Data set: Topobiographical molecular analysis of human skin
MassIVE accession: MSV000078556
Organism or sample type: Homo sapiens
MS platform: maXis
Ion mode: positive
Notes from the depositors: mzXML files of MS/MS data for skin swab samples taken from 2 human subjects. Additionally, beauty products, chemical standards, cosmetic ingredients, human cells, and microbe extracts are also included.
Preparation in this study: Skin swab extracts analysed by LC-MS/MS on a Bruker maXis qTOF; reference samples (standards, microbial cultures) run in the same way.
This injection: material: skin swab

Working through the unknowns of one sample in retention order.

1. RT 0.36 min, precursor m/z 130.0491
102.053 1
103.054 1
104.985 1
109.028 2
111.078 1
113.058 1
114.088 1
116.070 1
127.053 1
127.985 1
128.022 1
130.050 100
Tentative composition C5H8NO3+. May be an in-source fragment.

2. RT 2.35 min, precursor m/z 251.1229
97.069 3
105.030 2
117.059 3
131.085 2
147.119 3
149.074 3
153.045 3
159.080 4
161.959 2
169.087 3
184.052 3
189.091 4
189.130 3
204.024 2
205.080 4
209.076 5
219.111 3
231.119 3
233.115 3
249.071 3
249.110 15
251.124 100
Tentative composition C12H20NaO4+. This scan alone may not settle the call.

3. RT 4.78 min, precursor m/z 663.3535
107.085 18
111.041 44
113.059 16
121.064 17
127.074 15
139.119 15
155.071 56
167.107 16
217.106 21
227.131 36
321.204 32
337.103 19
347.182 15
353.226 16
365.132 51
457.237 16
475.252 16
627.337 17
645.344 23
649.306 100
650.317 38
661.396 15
Tentative composition C32H55O14+. This scan alone may not settle the call.

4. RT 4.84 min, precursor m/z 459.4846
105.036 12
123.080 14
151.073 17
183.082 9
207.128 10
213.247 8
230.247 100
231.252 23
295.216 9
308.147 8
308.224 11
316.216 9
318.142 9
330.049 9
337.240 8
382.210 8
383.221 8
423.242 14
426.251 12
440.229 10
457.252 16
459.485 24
Tentative composition C28H63N2O2+. This scan alone may not settle the call.

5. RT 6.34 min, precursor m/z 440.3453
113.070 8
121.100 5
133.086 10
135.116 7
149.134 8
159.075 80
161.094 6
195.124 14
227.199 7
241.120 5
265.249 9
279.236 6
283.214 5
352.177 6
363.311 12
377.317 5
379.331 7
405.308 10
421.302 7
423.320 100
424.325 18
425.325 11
Tentative composition C24H46N3O4+.
Assigned peaks: 423.320 C24H43N2O4+; 405.308 C24H41N2O3+; 379.331 C23H43N2O2+; 377.317 C23H41N2O2+; 265.249 C18H33O+; 241.120 C16H17O2+; 227.199 C14H27O2+; 161.094 C11H13O+; 159.075 C6H11N2O3+; 135.116 C10H15+; 121.100 C9H13+; 113.070 C5H9N2O+

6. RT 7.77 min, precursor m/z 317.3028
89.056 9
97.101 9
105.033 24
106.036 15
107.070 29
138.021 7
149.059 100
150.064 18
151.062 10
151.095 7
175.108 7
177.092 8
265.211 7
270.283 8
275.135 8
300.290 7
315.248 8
Tentative composition C19H41O3+. The call may need more than this one scan.

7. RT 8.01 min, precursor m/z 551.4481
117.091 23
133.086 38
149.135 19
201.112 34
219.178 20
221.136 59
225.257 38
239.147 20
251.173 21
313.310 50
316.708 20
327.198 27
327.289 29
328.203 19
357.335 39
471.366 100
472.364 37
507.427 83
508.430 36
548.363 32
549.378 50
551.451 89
C30H63O8+; most likely C30H62O8 as [M+H]+. No structure assigned. Class: Organooxygen compounds. This scan alone may not settle the call.
Chance of each structure for C30H62O8 [M+H]+: CCCCCCCCCCCCCCCCOCCOCCOCCOCCOCCOCCOCCO 0.30; other 0.70
Assigned peaks: 551.451 precursor; 507.427 C28H59O7+; 471.366 C27H51O6+; 357.335 C22H45O3+; 327.198 C14H31O8+; 313.310 C20H41O2+; 239.147 C10H23O6+; 225.257 C16H33+; 201.112 C10H17O4+; 117.091 C6H13O2+

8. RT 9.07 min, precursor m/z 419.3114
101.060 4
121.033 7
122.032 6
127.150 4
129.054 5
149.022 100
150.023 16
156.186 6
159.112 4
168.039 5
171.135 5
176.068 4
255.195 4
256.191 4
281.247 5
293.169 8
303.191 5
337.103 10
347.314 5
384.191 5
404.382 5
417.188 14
C26H43O4+; most likely C26H42O4 as [M+H]+. No structure assigned. Class: Benzene and substituted derivatives. This scan alone may not settle the call.
Chance of each structure for C26H42O4 [M+H]+: Diisononyl phthalate, CC(C)CCCCCCOC(=O)c1ccccc1C(=O)OCCCCCCC(C)C 0.30; Octyl decyl phthalate, CCCCCCCCCCOC(=O)c1ccccc1C(=O)OCCCCCCCC 0.03; Dinonyl phthalate, CCCCCCCCCOC(=O)c1ccccc1C(=O)OCCCCCCCCC 0.03; other 0.64
Assigned peaks: 303.191 C19H27O3+; 281.247 C18H33O2+; 255.195 C15H27O3+; 171.135 C10H19O2+; 149.022 C8H5O3+; 129.054 C6H9O3+; 101.060 C5H9O2+
